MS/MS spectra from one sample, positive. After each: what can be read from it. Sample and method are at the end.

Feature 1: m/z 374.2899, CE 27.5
* 55.0551   495 C4H7+
* 67.0550   1000 C5H7+
* 69.0707   486 C5H9+
* 71.0863   535 C5H11+
* 79.0549   729 C6H7+
* 81.0706   645 C6H9+
* 91.0549   771 C7H7+
* 93.0704   626 C7H9+
* 105.0703   511 C8H9+
* 117.0700   532 C9H9+
* 129.0701   543 C10H9+
* 131.0856   502 C10H11+
* 143.0855   452 C11H11+
* 173.1175   657 C9H17O3+
Annotation: Likely PGF1alpha (LMFA03010137), CCCCCC(O)C=CC1C(O)CC(O)C1CCCCCCC(=O)O (C20H36O5, [M+NH4]+).
Possible structures for C20H36O5 [M+NH4]+ (probability): PGF1alpha (LMFA03010137), CCCCCC(O)C=CC1C(O)CC(O)C1CCCCCCC(=O)O, p=0.72; something else, p=0.28

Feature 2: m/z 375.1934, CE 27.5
* 56.9656   1000
* 67.0550   784 C5H7+
* 81.0706   723 C6H9+
* 91.0549   685 C7H7+
* 93.0705   778 C7H9+
* 95.0862   476 C7H11+
* 105.0705   513 C8H9+
* 107.0861   689 C8H11+
* 109.1017   471 C8H13+
* 117.0704   555 C9H9+
* 119.0860   538 C9H11+
* 131.0856   415 C10H11+
* 143.0862   435 C11H11+
* 157.1012   462 C12H13+
Annotation: C20H32KO4+; most likely C20H32O4 as [M+K]+. No structure assigned.

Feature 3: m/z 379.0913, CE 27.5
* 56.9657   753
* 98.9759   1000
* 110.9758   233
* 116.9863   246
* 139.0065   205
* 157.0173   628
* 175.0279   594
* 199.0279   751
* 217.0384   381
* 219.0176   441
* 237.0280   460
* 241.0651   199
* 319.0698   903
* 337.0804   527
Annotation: Likely calcium adduct ion: CaC14H22NO7Na+.

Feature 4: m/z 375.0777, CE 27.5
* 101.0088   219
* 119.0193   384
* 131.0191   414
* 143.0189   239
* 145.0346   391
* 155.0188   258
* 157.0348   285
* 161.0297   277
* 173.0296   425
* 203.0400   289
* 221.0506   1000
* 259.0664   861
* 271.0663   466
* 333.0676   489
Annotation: Precursor loses C2H2O to 333.0676.

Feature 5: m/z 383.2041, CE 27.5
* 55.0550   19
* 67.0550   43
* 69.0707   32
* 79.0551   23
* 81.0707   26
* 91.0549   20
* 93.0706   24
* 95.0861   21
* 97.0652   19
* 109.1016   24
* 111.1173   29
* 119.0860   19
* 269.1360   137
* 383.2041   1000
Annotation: Low-mass fragments fit 119.0860 C9H11+, 111.1173 C8H15+, 109.1016 C8H13+, 97.0652 C6H9O+, 95.0861 C7H11+, 93.0706 C7H9+, 91.0549 C7H7+, 81.0707 C6H9+.

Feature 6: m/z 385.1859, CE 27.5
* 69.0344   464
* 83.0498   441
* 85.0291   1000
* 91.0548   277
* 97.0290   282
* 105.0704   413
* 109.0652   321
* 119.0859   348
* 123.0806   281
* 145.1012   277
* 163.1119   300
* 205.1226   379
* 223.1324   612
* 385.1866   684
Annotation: Precursor loses C6H10O5 to 223.1324, C6H12O6 to 205.1226. Low-mass fragments fit 163.1119 C11H15O+, 145.1012 C11H13+, 123.0806 C8H11O+, 119.0859 C9H11+, 109.0652 C7H9O+, 105.0704 C8H9+, 97.0290 C5H5O2+, 91.0548 C7H7+, 85.0291 C4H5O2+, 83.0498 C5H7O+. Often a marker: 91.0548 (benzyl or tropylium); isomers are possible.

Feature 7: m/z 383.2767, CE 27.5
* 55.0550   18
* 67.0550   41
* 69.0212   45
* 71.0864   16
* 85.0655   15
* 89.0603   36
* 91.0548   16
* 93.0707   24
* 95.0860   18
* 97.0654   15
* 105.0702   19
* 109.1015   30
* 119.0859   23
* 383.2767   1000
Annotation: Low-mass fragments fit 119.0859 C9H11+, 109.1015 C8H13+, 105.0702 C8H9+, 97.0654 C6H9O+, 95.0860 C7H11+, 93.0707 C7H9+, 91.0548 C7H7+, 89.0603 C4H9O2+, 85.0655 C5H9O+. Often a marker: 91.0548 (benzyl or tropylium), 89.0603 (polyethylene glycol unit); isomers are possible.

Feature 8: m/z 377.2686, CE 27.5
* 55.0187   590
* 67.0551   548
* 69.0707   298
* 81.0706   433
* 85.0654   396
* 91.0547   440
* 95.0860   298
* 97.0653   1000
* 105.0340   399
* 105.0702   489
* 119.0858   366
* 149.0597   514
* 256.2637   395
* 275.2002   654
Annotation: Low-mass fragments fit 119.0858 C9H11+, 105.0702 C8H9+, 97.0653 C6H9O+, 95.0860 C7H11+, 91.0547 C7H7+, 85.0654 C5H9O+, 81.0706 C6H9+. Often a marker: 91.0547 (benzyl or tropylium); isomers are possible.

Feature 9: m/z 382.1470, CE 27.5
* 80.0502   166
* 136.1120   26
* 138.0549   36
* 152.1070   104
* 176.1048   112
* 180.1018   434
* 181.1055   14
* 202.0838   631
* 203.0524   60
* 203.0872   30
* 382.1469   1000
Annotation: Precursor loses C6H12O6 to 202.0838. Low-mass fragments fit 152.1070 C9H14NO+, 138.0549 C7H8NO2+, 80.0502 C5H6N+.

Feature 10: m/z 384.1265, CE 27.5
* 136.0753   20 C8H10NO+
* 164.0705   16 C9H10NO2+
* 203.0528   71 C6H12NaO6+
* 204.0632   368 C9H11NNaO3+
* 205.0668   15
* 222.0762   21 C11H12NO4+
* 240.0721   10
* 264.0729   12
* 384.1263   1000 precursor
Annotation: C15H23NNaO9+; most likely C15H23NO9 as [M+Na]+. No structure assigned.

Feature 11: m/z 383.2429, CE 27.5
* 67.0550   492 C5H7+
* 69.0342   518 C4H5O+
* 81.0706   1000 C6H9+
* 93.0704   631 C7H9+
* 95.0861   771 C7H11+
* 105.0703   676 C8H9+
* 107.0860   695 C8H11+
* 109.1016   583 C8H13+
* 119.0858   924 C9H11+
* 121.1014   533 C9H13+
* 133.1013   548 C10H13+
* 135.1167   481 C10H15+
* 147.1167   480 C11H15+
* 159.1169   512 C12H15+
Annotation: C21H35O6+; most likely C21H34O6 as [M+H]+. No structure assigned. Likely class: Prenol lipids.

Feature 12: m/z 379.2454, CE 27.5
* 55.0551   15 C4H7+
* 59.0500   18 C3H7O+
* 67.0551   30 C5H7+
* 69.0704   13 C5H9+
* 81.0707   23 C6H9+
* 91.0547   22 C7H7+
* 93.0707   18 C7H9+
* 95.0860   20 C7H11+
* 109.1017   17 C8H13+
* 119.0859   19 C9H11+
* 121.1020   13 C9H13+
* 131.0860   16 C10H11+
* 133.1013   21 C10H13+
* 379.2454   1000 precursor
Annotation: Best ion formula, uncertain: C20H36NaO5+.
Possible structures for C20H36O5 [M+Na]+ (probability): PGF1alpha (LMFA03010137), CCCCCC(O)C=CC1C(O)CC(O)C1CCCCCCC(=O)O, p=0.21; something else, p=0.79

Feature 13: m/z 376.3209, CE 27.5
* 67.0550   94 C5H7+
* 69.0706   130 C5H9+
* 71.0863   369 C5H11+
* 81.0705   125 C6H9+
* 86.0970   123 C5H12N+
* 88.1127   1000 C5H14N+
* 93.0704   114 C7H9+
* 95.0497   120 C6H7O+
* 95.0861   125 C7H11+
* 107.0859   94 C8H11+
* 109.0650   175 C7H9O+
* 165.1275   628 C11H17O+
* 278.2477   189 C18H32NO+
* 376.3209   350 precursor
Annotation: C24H42NO2+; most likely C24H41NO2 as [M+H]+. No structure assigned.

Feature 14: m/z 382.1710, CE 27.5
* 69.0343   61 C4H5O+
* 72.0453   70 C3H6NO+
* 81.0344   60 C5H5O+
* 86.0972   92 C5H12N+
* 90.0557   557 C3H8NO2+
* 95.0497   62 C6H7O+
* 124.0761   112 C7H10NO+
* 136.0619   80
* 184.0736   132 C9H12O4+•
* 184.0973   137 C9H14NO3+
* 202.1077   179 C9H16NO4+
* 220.0579   81
* 220.1179   1000 C9H18NO5+
* 323.0611   98
Annotation: Tentatively CC(C)(COC1OC(CO)C(O)C(O)C1O)C(O)C(=O)NCCC(=O)O or a related isomer (C15H27NO10, [M+H]+). Likely class: Fatty Acyls.
Possible structures for C15H27NO10 [M+H]+ (probability): CC(C)(COC1OC(CO)C(O)C(O)C1O)C(O)C(=O)NCCC(=O)O, p=0.22; something else, p=0.78

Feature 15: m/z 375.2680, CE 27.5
* 79.0549   378 C6H7+
* 81.0705   489 C6H9+
* 91.0548   586 C7H7+
* 93.0704   756 C7H9+
* 95.0497   365 C6H7O+
* 95.0860   391 C7H11+
* 105.0703   1000 C8H9+
* 107.0859   407 C8H11+
* 119.0858   766 C9H11+
* 121.1014   599 C9H13+
* 131.0857   453 C10H11+
* 133.1013   423 C10H13+
* 145.1012   512 C11H13+
* 157.1013   393 C12H13+
Annotation: Best ion formula, uncertain: C27H35O+.
Possible structures (probability): 3-hydroxy-10'-apo-alpha-carotenal, CC(C=CC=O)=CC=CC=C(C)C=CC=C(C)C=CC1C(C)=CC(O)CC1(C)C as [M+H-H2O]+, p=0.13; CC(C=CC=O)=CC=CC=C(C)C=CC=C(C)C=CC1C(C)=CC=CC1(C)C as [M+H]+ (in silico), p=0.09; something else, p=0.78

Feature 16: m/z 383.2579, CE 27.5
* 81.0706   413 C6H9+
* 91.0548   505 C7H7+
* 93.0704   1000 C7H9+
* 95.0861   458 C7H11+
* 105.0703   956 C8H9+
* 107.0859   464 C8H11+
* 119.0858   606 C9H11+
* 121.1015   422 C9H13+
* 151.0754   484 C9H11O2+
* 157.1012   478 C12H13+
* 165.0912   561 C10H13O2+
* 203.1433   419 C14H19O+
* 221.1534   975 C14H21O2+
* 383.2578   565 precursor
Annotation: C25H35O3+; most likely C25H34O3 as [M+H]+. No structure assigned. Likely class: Prenol lipids.
Possible structures for C25H34O3 [M+H]+ (probability): 5,6-epoxy-3-hydroxy-5,6-dihydro-12'-apo-beta-caroten-12'-al, CC(C=O)=CC=CC=C(C)C=CC=C(C)C=CC12OC1(C)CC(O)CC2(C)C, p=0.25; CC(C=O)=CC=CC=C(C)C=CC=C(C)C=C=C1C(C)(C)CC(O)CC1(C)O, p=0.04; CC(C=CC=C(C)C=CC1=C(C)C(=O)C(O)CC1(C)C)=CC=CC=C(C)CO (in silico), p=0.03; something else, p=0.68

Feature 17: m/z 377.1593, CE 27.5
* 67.0550   70 C5H7+
* 69.0705   132 C5H9+
* 79.0550   155 C6H7+
* 91.0546   68 C7H7+
* 97.0653   951 C6H9O+
* 117.0337   74 C8H5O+
* 135.0442   145 C8H7O2+
* 145.0283   75 C9H5O2+
* 161.0233   213 C9H5O3+
* 163.0392   603 C9H7O3+
* 173.0233   277
* 215.0705   390 C13H11O3+
* 259.0965   1000 C15H15O4+
* 260.1012   66
Annotation: Best ion formula, uncertain: C20H25O7+.
Possible structures for C20H24O7 [M+H]+ (probability): Athanadregeolide, C=C1C(=O)OC2C1CC(OC(=O)C(C)=CC)C(C)(O)C13C=CC(C)(OO1)C23, p=0.09; CC(C)(C)OC(=O)C1(C=O)C=CC=CC1(C=O)C(=O)OC1CCC2OC2C1, p=0.04; something else, p=0.87

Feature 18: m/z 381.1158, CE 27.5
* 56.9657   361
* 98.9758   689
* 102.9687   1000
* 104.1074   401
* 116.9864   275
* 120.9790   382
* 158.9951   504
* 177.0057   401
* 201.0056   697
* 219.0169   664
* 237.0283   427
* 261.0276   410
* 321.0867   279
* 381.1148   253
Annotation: Low-mass fragments fit 104.1074 C5H14NO+. Often a marker: 104.1074 (choline); isomers are possible.

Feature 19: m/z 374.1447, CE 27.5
* 69.0343   45 C4H5O+
* 85.0291   147 C4H5O2+
* 89.0391   48 C7H5+
* 97.0290   62 C5H5O2+
* 117.0339   148 C8H5O+
* 127.0391   52 C6H7O3+
* 145.0285   411 C9H5O2+
* 149.0600   83 C9H9O2+
* 163.0394   41 C9H7O3+
* 177.0548   1000 C10H9O3+
* 195.0655   408 C10H11O4+
* 231.0541   88
* 255.0534   49
* 374.1478   95 precursor
Annotation: Tentatively COc1cc(C=CC(=O)O)ccc1OC1OC(CO)C(O)C(O)C1O or a related isomer (C16H20O9, [M+NH4]+). Likely class: Organooxygen compounds.
Possible structures for C16H20O9 [M+NH4]+ (probability): COc1cc(C=CC(=O)O)ccc1OC1OC(CO)C(O)C(O)C1O, p=0.60; Feruloyl Hexoside, COc1cc(C=CC(=O)OC2OC(CO)C(O)C(O)C2O)ccc1O, p=0.12; something else, p=0.28

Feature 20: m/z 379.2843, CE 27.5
* 67.0551   735 C5H7+
* 79.0549   603 C6H7+
* 81.0706   688 C6H9+
* 91.0548   789 C7H7+
* 93.0704   728 C7H9+
* 95.0861   575 C7H11+
* 105.0703   571 C8H9+
* 119.0858   669 C9H11+
* 121.1014   538 C9H13+
* 133.1013   521 C10H13+
* 203.1795   470 C15H23+
* 269.2265   565 C20H29+
* 287.2368   1000 C20H31O+
* 379.2847   691 precursor
Annotation: Tentatively the lipid MG 20:4 (C23H38O4, [M+H]+).

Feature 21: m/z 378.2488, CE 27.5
* 67.0550   87 C5H7+
* 69.0707   546 C5H9+
* 81.0706   81 C6H9+
* 87.0811   1000 C5H11O+
* 91.0549   103 C7H7+
* 93.0706   75 C7H9+
* 105.0703   76 C8H9+
* 105.0914   116 C5H13O2+
* 131.0854   74 C10H11+
* 133.0861   422 C6H13O3+
* 173.1535   120 C10H21O2+
* 201.1485   105 C11H21O3+
* 219.1588   137 C11H23O4+
* 286.2242   135
Annotation: Best ion formula, uncertain: C18H36NO7+.

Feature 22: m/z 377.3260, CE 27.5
* 55.0550   30
* 57.0707   969 C4H9+
* 69.0707   69 C5H9+
* 71.0863   806 C5H11+
* 85.1018   472 C6H13+
* 89.0603   1000
* 99.1172   45 C7H15+
* 107.0706   82 C4H11O3+
* 113.1329   50 C8H17+
* 133.0860   411
* 151.0964   72 C6H15O4+
* 177.1119   83
* 195.1228   368 C8H19O5+
* 377.3249   62 precursor
Annotation: Tentatively 2-[2-[2-(2-tridecoxyethoxy)ethoxy]ethoxy]ethanol, CCCCCCCCCCCCCOCCOCCOCCOCCO or a related isomer (C21H44O5, [M+H]+). Likely class: Organooxygen compounds.
Possible structures for C21H44O5 [M+H]+ (probability): 2-[2-[2-(2-tridecoxyethoxy)ethoxy]ethoxy]ethanol, CCCCCCCCCCCCCOCCOCCOCCOCCO, p=0.58; something else, p=0.42

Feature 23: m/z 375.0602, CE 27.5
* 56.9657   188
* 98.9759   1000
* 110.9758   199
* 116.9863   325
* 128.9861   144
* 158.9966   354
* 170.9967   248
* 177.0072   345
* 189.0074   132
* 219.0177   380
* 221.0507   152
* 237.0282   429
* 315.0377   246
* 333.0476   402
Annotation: Likely calcium adduct ion: CaC13H19O10+.

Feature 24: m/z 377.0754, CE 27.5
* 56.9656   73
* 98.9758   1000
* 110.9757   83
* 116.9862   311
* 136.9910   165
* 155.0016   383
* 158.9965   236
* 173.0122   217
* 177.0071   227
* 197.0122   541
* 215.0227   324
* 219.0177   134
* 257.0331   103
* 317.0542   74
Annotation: Precursor loses C6H10O5 to 215.0227, C6H12O6 to 197.0122.

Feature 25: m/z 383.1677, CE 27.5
* 81.0703   5 C6H9+
* 85.0293   7 C4H5O2+
* 91.0548   7 C7H7+
* 97.0290   5 C5H5O2+
* 203.0528   52 C6H12NaO6+
* 203.1036   32
* 221.1153   7 C11H18NaO3+
* 383.1676   1000 precursor
Annotation: C17H28NaO8+; most likely C17H28O8 as [M+Na]+. No structure assigned.

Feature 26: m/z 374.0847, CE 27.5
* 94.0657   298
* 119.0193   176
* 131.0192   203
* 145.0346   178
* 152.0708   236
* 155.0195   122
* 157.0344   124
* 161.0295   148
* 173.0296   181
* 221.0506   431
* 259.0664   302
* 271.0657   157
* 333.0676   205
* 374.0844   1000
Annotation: Low-mass fragments fit 152.0708 C8H10NO2+, 94.0657 C6H8N+.

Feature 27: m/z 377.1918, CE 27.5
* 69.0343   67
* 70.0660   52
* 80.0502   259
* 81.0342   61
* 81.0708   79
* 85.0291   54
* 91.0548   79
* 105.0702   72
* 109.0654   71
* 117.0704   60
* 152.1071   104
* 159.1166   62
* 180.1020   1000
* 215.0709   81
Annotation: Low-mass fragments fit 152.1071 C9H14NO+, 117.0704 C9H9+, 109.0654 C7H9O+, 105.0702 C8H9+, 91.0548 C7H7+, 85.0291 C4H5O2+, 81.0342 C5H5O+, 80.0502 C5H6N+. Formula candidates: C16H29N2O8+ (score 0.46, explains 76%).

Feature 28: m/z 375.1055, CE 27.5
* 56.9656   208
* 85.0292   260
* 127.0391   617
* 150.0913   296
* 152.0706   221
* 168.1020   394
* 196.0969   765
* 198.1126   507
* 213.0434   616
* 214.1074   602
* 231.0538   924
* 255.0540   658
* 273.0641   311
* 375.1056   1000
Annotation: Low-mass fragments fit 152.0706 C8H10NO2+, 150.0913 C9H12NO+, 127.0391 C6H7O3+, 85.0292 C4H5O2+.

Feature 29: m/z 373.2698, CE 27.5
* 67.0551   164 C5H7+
* 79.0550   68 C6H7+
* 81.0706   142 C6H9+
* 91.0548   27 C7H7+
* 93.0706   27 C7H9+
* 95.0861   127 C7H11+
* 105.0703   72 C8H9+
* 107.0859   27 C8H11+
* 109.1015   169 C8H13+
* 123.0807   192 C8H11O+
* 127.1120   25 C8H15O+
* 151.0755   82 C9H11O2+
* 355.2595   37 C19H35N2O4+
* 373.2696   1000 precursor
Annotation: Best ion formula, uncertain: C19H37N2O5+.

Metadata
Organism listed for the study: Lygodium japonicum
Acquired on: Q Exactive
Data set: Reference metabolome of Lygodium japonicum, several tissues, redundant spectra removed
